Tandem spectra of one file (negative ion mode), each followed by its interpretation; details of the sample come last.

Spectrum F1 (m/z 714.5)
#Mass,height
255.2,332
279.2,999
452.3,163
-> Best ion formula, uncertain: C39H73NO8P-.

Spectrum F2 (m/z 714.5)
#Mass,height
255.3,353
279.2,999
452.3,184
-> C39H73NO8P-; most likely C39H74NO8P as [M-H]-. No structure assigned. Likely class: Glycerophospholipids. This scan alone may not settle the call.

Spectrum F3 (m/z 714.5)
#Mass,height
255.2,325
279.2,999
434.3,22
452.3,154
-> Likely the lipid PE 34:2 (C39H74NO8P, [M-H]-).

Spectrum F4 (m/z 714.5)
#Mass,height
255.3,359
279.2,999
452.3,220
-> A weak lead: PE 34:2, C39H74NO8P, [M-H]-. This scan alone may not settle the call.

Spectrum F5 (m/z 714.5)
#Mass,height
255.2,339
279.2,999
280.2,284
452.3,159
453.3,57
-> A weak lead: PE 34:2, C39H74NO8P, [M-H]-.

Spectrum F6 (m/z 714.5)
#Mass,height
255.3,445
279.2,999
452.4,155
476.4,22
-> C39H73NO8P-; most likely C39H74NO8P as [M-H]-. No structure assigned.

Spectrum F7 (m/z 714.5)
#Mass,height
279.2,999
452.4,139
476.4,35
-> Likely the lipid PE 34:2 (C39H74NO8P, [M-H]-).

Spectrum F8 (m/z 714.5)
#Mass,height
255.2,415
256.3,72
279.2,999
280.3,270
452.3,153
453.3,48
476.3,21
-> A weak lead: PE 34:2, C39H74NO8P, [M-H]-.

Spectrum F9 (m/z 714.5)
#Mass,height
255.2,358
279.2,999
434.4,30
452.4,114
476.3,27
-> The ion is C39H73NO8P-. This scan alone may not settle the call.

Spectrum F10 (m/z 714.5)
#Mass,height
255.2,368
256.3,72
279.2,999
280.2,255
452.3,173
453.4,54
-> The ion is C39H73NO8P-.

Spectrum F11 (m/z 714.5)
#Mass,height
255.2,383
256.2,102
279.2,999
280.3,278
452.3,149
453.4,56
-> C39H73NO8P-; most likely C39H74NO8P as [M-H]-. No structure assigned. Likely class: Glycerophospholipids.

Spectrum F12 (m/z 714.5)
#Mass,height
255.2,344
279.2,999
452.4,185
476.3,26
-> A weak lead: PE 34:2, C39H74NO8P, [M-H]-. This scan alone may not settle the call.

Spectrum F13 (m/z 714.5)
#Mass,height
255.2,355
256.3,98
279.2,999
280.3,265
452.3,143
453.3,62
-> A weak lead: PE 34:2, C39H74NO8P, [M-H]-.

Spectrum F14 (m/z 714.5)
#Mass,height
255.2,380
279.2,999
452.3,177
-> C39H73NO8P-; most likely C39H74NO8P as [M-H]-. No structure assigned. Likely class: Glycerophospholipids. This scan alone may not settle the call.

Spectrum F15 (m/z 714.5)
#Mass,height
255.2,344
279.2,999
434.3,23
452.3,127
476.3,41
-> Best ion formula, uncertain: C39H73NO8P-.

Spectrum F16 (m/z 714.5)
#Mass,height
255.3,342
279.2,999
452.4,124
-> C39H73NO8P-; most likely C39H74NO8P as [M-H]-. No structure assigned. Likely class: Glycerophospholipids.

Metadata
Mass spectrometer: LTQ-FT
